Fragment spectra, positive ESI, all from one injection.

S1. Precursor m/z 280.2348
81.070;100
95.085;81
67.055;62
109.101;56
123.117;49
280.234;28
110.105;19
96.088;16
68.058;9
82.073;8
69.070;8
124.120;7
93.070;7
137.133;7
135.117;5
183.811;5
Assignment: The ion is C18H31O2+. Likely class: Fatty Acyls. What was isolated is the M+1 isotope of that ion. Retention 7.5 min.

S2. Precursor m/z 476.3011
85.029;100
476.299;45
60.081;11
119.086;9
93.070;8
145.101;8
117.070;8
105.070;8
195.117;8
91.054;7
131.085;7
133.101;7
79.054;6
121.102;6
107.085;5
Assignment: A weak lead: CAR 20:6;O2, C27H41NO6, [M+H]+. Retention 4.9 min.
Assigned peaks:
- 60.081 = C3H10N+
- 79.054 = C6H7+
- 85.029 = C4H5O2+
- 91.054 = C7H7+
- 93.070 = C7H9+
- 105.070 = C8H9+
- 107.085 = C8H11+
- 117.070 = C9H9+
- 119.086 = C9H11+
- 121.102 = C9H13+
- 131.085 = C10H11+
- 133.101 = C10H13+
- 145.101 = C11H13+
- 195.117 = C15H15+
- 476.299 = precursor

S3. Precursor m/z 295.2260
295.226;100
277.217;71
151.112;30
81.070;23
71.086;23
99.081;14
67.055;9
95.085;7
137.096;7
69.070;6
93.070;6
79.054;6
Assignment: Likely the lipid FA 18:3;O (C18H30O3, [M+H]+). Retention 6.9 min.
Assigned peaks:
- 67.055 = C5H7+
- 69.070 = C5H9+
- 71.086 = C5H11+
- 79.054 = C6H7+
- 81.070 = C6H9+
- 93.070 = C7H9+
- 95.085 = C7H11+
- 99.081 = C6H11O+
- 137.096 = C9H13O+
- 151.112 = C10H15O+
- 277.217 = C18H29O2+ (loss of H2O)
- 295.226 = precursor

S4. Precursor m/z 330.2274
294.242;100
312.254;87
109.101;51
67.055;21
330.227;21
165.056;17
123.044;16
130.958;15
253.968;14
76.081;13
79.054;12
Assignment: The ion is C17H32NO5+. This scan alone may not settle the call. Retention 3.5 min.

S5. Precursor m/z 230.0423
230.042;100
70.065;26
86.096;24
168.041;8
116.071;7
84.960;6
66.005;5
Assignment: Best ion formula, uncertain: C10H9NNaO4+. This ion alone may not settle the call. Retention 0.7 min.

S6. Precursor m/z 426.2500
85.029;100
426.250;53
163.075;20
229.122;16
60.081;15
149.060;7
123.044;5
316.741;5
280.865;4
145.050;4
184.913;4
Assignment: Likely formula C22H35NO7 ([M+H]+, ion C22H36NO7+). Likely class: Fatty Acyls. Retention 3.2 min.
Assigned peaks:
- 60.081 = C3H10N+
- 85.029 = C4H5O2+
- 123.044 = C7H7O2+
- 145.050 = C6H9O4+
- 149.060 = C9H9O2+
- 163.075 = C10H11O2+
- 229.122 = C15H17O2+
- 426.250 = precursor
Structure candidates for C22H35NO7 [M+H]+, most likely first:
- 0.14 C[N+](C)(C)CC(CC(=O)[O-])OC(=O)CC(O)CCCCCCc1ccc(O)c(O)c1 (in silico)
- 0.86 other

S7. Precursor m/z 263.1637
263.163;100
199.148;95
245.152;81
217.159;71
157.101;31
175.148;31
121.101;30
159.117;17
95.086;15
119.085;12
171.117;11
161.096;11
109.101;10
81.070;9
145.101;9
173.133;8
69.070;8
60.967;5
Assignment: Likely formula C16H22O3 ([M+H]+, ion C16H23O3+). Retention 7.0 min.
Assigned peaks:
- 69.070 = C5H9+
- 81.070 = C6H9+
- 95.086 = C7H11+
- 109.101 = C8H13+
- 119.085 = C9H11+
- 121.101 = C9H13+
- 145.101 = C11H13+
- 157.101 = C12H13+
- 159.117 = C12H15+
- 161.096 = C11H13O+
- 171.117 = C13H15+ (loss of C3H8O3)
- 173.133 = C13H17+ (loss of C3H6O3)
- 175.148 = C13H19+ (loss of C3H4O3)
- 199.148 = C15H19+ (loss of CH2O2 + H2O)
- 217.159 = C15H21O+ (loss of CH2O2)
- 263.163 = precursor

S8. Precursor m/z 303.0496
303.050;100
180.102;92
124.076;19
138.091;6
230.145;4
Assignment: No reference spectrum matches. Formula: undetermined. By mass alone: 124.076 C7H10NO+. Retention 3.5 min.

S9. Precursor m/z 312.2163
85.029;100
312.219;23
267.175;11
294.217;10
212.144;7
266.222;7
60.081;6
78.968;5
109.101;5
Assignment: The ion is C17H30NO4+. Likely class: Fatty Acyls. This scan alone may not settle the call. Retention 4.0 min.
Assigned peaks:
- 60.081 = C3H10N+
- 85.029 = C4H5O2+
- 109.101 = C8H13+
- 212.144 = C15H18N+
- 312.219 = precursor

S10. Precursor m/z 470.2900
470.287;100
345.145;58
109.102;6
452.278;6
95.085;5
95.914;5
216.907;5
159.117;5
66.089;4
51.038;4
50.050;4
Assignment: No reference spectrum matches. Formula: undetermined. By mass alone: 159.117 C12H15+, 109.102 C8H13+, 95.085 C7H11+. Retention 4.0 min.

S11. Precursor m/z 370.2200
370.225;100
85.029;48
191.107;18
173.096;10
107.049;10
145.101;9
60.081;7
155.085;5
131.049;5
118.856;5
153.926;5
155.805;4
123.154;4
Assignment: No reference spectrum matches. Candidate ion formulas, none certain: C17H33NNaO6+, score 0.19. By mass alone: 155.085 C12H11+, 145.101 C11H13+, 107.049 C7H7O+, 85.029 C4H5O2+, 60.081 C3H10N+. Possible markers: 85.029 (the acylcarnitine marker). Retention 3.4 min.

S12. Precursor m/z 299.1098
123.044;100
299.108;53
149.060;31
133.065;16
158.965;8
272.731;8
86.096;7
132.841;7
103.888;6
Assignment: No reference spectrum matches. Candidate ion formulas, none certain: C18H19O2S+, score 0.33; C12H20NaO7+, score 0.20. By mass alone: 123.044 C7H7O2+, 86.096 C5H12N+. Retention 2.8 min.

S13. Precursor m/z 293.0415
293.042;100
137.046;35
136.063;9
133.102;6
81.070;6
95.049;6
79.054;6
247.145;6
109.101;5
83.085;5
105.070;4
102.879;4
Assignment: The ion is C15H10NaO5+. This ion alone may not settle the call. Retention 3.3 min.

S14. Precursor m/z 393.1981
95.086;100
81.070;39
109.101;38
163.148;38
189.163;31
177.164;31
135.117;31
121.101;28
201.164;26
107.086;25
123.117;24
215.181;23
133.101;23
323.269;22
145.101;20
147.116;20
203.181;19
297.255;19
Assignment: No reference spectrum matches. Formula: undetermined. By mass alone: 163.148 C12H19+, 147.116 C11H15+, 135.117 C10H15+, 133.101 C10H13+, 123.117 C9H15+, 121.101 C9H13+, 109.101 C8H13+, 107.086 C8H11+, 95.086 C7H11+, 81.070 C6H9+. Retention 7.9 min.

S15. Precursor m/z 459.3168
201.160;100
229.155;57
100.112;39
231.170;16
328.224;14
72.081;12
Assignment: Best ion formula, uncertain: C22H43N4O6+. Retention 3.6 min.
Assigned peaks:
- 72.081 = C4H10N+
- 100.112 = C6H14N+
- 201.160 = C10H21N2O2+
- 229.155 = C11H21N2O3+
- 231.170 = C11H23N2O3+
- 328.224 = C16H30N3O4+

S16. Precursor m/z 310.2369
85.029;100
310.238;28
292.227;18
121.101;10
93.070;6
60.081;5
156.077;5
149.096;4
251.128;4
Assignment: A weak lead: CAR 11:1, C18H33NO4, [M+H-H2O]+. Retention 3.9 min.
Assigned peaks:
- 60.081 = C3H10N+
- 85.029 = C4H5O2+
- 93.070 = C7H9+
- 121.101 = C9H13+
- 149.096 = C10H13O+
- 292.227 = C18H30NO2+ (loss of H2O)
- 310.238 = precursor

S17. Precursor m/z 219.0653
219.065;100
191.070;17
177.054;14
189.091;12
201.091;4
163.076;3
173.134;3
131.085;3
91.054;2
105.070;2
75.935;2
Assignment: Best ion formula, uncertain: C12H11O4+. Retention 3.5 min.
Assigned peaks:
- 91.054 = C7H7+
- 105.070 = C8H9+
- 131.085 = C10H11+ (loss of C2O4)
- 163.076 = C10H11O2+ (loss of C2O2)
- 177.054 = C10H9O3+ (loss of C2H2O)
- 191.070 = C11H11O3+ (loss of CO)
- 219.065 = precursor

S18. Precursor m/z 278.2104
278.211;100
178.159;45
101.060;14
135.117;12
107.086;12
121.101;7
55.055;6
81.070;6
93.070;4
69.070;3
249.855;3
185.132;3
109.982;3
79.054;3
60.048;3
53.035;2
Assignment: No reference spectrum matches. Candidate ion formulas, none certain: C17H28NO2+, score 0.46. By mass alone: 135.117 C10H15+, 121.101 C9H13+, 107.086 C8H11+, 101.060 C5H9O2+, 93.070 C7H9+, 81.070 C6H9+, 79.054 C6H7+, 69.070 C5H9+, 55.055 C4H7+. Retention 3.5 min.

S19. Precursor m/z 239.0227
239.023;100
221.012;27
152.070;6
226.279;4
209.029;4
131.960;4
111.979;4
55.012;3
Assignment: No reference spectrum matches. Candidate ion formulas, none certain: C7H13O5P2+, score 0.15. Neutral losses: H2O to 221.012. Retention 1.6 min.

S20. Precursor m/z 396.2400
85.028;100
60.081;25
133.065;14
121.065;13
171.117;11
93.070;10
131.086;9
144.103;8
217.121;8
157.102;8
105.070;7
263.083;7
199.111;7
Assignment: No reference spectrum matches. Formula: undetermined. By mass alone: 171.117 C13H15+, 157.102 C12H13+, 121.065 C8H9O+, 105.070 C8H9+, 93.070 C7H9+, 85.028 C4H5O2+, 60.081 C3H10N+. Possible markers: 85.028 (the acylcarnitine marker). Retention 3.9 min.

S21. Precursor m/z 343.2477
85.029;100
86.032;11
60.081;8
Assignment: Best ion formula, uncertain: C19H35O5+. This spectrum alone may not be enough to confirm it. Retention 5.0 min.
Assigned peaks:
- 85.029 = C4H5O2+

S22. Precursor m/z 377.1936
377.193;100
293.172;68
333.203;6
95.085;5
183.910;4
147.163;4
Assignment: Best ion formula, uncertain: C19H30NaO6+. Retention 4.8 min.
Assigned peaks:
- 95.085 = C7H11+
- 293.172 = C15H26NaO4+ (loss of C4H4O2)
- 333.203 = C18H30NaO4+ (loss of CO2)
- 377.193 = precursor

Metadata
Species: Mus musculus
Mass spectrometer: Q Exactive
Treatment: heat-killed Mycobacterium vaccae immunization (vs vehicle)
Material: feces
Setting: normal light:dark cycle
Social defeat: SHC
Time: day 62
Latitude and longitude as deposited: 40.10 N, 107.25 W
Method: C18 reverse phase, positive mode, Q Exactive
Strain: C57BL/6N
Title: ONR Primary - Stool
Accession: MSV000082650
